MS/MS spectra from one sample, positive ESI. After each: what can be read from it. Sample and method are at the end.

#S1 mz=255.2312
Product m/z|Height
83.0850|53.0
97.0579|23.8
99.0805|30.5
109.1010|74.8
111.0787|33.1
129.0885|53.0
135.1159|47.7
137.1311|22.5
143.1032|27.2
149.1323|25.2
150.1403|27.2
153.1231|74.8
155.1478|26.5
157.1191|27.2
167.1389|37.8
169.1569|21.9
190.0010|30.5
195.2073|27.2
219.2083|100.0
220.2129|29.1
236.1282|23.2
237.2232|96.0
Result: The ion is C16H31O2+. Retention 554 s.

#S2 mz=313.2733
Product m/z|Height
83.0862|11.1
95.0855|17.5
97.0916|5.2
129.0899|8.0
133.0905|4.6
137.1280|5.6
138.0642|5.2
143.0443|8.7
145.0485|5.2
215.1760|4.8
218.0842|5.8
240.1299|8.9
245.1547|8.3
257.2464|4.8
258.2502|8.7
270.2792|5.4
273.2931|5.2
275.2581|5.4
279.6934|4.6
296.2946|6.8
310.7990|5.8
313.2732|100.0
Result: Ion formula probably C19H37O3+. Retention 549 s.

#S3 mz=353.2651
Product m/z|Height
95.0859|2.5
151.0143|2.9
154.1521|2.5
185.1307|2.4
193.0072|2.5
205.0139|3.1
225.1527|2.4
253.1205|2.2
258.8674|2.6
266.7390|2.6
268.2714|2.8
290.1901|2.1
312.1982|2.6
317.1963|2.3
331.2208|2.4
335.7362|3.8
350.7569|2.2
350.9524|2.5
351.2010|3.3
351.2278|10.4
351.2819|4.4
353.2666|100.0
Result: The ion is C19H38NaO4+. This ion alone may not settle the call. Retention 558 s.

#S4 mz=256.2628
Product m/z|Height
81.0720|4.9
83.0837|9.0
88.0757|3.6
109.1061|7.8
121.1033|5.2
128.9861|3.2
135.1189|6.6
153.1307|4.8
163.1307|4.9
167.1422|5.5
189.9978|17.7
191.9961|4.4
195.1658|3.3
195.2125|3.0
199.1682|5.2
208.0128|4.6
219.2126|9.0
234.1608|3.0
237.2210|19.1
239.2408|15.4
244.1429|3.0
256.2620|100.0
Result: Ion formula probably C16H34NO+. Retention 551 s.

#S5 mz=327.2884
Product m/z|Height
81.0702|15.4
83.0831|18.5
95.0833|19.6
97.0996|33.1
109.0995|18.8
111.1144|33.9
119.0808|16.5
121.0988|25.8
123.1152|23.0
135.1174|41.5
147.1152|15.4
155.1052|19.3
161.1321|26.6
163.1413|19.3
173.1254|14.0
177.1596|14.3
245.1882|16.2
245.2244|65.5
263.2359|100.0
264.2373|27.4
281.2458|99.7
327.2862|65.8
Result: Precursor loses C2H6O to 281.2458. By mass alone: 119.0808 C4H11N2O2+, 81.0702 C6H9+. Retention 557 s.

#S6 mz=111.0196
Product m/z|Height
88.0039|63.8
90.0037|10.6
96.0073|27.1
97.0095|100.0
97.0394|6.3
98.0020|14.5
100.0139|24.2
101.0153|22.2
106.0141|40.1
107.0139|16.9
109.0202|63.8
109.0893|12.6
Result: By mass alone: 96.0073 C4H2NO2+. Retention 548 s.

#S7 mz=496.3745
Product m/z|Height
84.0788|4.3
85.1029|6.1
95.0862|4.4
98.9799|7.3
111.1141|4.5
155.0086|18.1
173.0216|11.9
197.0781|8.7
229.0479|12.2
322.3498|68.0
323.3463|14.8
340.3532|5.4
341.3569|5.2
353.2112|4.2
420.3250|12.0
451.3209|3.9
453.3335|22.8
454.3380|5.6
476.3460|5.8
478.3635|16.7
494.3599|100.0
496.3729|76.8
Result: The ion is C25H55NO6P+. This scan alone may not settle the call. Retention 558 s.

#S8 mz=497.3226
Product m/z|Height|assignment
83.0826|2.4|
97.1035|2.7|
98.9839|29.5|H4O4P+
111.1166|3.6|
116.9980|3.4|
123.1197|5.0|
155.0100|100.0|C3H8O5P+
173.0207|37.3|C3H10O6P+
211.0364|4.6|C6H12O6P+
229.0466|50.9|C6H14O7P+
230.0472|5.2|
249.2610|3.1|
325.3031|3.8|
389.3470|3.5|
423.2827|6.8|
424.2941|4.1|
479.3106|2.9|
486.4079|2.5|
494.3723|3.1|
495.2845|2.6|
495.3381|6.1|
497.3250|74.5|precursor
Result: Likely the lipid LPG O-18:1 (C24H49O8P, [M+H]+). Estimated probability 0.89. Retention 546 s.

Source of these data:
Sample origin: Mus musculus
MS platform: Bruker impact HD (Q-TOF)
Run details: time: embryonic day 17.5; material: feces
Project: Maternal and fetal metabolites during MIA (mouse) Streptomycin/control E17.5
